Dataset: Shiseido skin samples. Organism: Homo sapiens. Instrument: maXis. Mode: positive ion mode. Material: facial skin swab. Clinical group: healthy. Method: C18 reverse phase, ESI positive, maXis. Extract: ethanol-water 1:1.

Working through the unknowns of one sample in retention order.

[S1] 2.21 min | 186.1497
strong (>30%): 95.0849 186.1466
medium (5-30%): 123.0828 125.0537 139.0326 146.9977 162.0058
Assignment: Tentative composition C10H20NO2+.

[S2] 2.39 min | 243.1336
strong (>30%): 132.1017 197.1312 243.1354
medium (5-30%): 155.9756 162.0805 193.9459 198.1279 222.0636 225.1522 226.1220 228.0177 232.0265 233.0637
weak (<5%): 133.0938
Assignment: Tentative composition C11H19N2O4+. This scan alone may not settle the call.

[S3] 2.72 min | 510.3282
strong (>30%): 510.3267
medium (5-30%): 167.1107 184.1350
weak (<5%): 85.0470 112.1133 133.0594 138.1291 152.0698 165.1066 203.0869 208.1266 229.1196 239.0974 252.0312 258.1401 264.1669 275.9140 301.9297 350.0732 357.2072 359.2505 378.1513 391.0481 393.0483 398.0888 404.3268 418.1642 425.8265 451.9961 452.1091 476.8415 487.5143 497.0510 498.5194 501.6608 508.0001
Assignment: Low-mass fragments fit 138.1291 C9H16N+, 112.1133 C7H14N+. No confident formula. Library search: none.

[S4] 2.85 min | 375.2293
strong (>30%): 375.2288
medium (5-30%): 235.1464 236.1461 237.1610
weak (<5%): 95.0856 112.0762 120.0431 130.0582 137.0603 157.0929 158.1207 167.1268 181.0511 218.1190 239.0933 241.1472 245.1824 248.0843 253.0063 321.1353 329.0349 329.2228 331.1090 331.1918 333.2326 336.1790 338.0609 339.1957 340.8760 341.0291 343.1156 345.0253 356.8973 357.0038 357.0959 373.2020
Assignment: Mass differences fit CH2O2 to 329.2228. Ranked ion formulas (unconfirmed): C18H35N2O4S+ 0.10. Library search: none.

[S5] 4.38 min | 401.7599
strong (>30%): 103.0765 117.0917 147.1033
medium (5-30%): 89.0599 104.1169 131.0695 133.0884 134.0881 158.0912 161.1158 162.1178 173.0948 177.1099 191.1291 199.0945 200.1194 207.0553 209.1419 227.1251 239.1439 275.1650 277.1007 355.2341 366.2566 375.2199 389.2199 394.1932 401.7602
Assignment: Low-mass fragments fit 104.1169 C4H14N3+, 89.0599 C4H9O2+. No confident formula. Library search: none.

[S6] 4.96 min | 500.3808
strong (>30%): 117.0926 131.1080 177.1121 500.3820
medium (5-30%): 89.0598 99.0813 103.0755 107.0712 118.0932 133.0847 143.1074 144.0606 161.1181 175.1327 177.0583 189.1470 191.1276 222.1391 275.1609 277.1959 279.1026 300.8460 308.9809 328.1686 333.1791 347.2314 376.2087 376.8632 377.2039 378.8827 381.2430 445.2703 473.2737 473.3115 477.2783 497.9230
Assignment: Tentative composition C24H54NO9+. This spectrum alone may not be enough to confirm it. Estimated probability 0.62.
Candidates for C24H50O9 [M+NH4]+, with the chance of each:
CCCCCCCCOCCOCCOCCOCCOCCOCCOCCOCCO, p=25%
CCCCC(CC)COCCOCCOCCOCCOCCOCCOCCOCCO, p=5%
something else, p=70%
Peak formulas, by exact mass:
89.0598 C4H9O2+
99.0813 C6H11O+
103.0755 C5H11O2+
107.0712 C4H11O3+
117.0926 C6H13O2+
131.1080 C7H15O2+
133.0847 C6H13O3+
143.1074 C8H15O2+
161.1181 C8H17O3+
175.1327 C9H19O3+
177.1121 C8H17O4+
189.1470 C10H21O3+
191.1276 C9H19O4+
500.3820 C24H54NO9+ (precursor)

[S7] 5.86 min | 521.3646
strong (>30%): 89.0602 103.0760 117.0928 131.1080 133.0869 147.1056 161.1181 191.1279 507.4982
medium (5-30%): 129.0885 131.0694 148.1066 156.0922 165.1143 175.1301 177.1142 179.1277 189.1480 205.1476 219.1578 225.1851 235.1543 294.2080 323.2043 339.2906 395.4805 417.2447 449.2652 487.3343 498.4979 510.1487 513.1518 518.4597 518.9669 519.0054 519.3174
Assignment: Low-mass fragments fit 117.0928 C6H13O2+, 89.0602 C4H9O2+. Possible markers: 89.0602 (polyethylene glycol unit). No confident formula. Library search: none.

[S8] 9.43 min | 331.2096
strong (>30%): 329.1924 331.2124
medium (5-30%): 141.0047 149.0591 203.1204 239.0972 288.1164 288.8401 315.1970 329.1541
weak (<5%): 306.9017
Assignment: Ranked ion formulas (unconfirmed): C17H31O6+ 0.09. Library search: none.

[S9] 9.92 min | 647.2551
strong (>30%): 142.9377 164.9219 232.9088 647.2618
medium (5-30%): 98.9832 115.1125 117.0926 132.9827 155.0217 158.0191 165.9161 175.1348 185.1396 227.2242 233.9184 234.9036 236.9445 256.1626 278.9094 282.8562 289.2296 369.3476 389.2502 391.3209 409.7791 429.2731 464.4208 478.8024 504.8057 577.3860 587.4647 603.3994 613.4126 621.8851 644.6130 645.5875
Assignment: No confident formula. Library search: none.
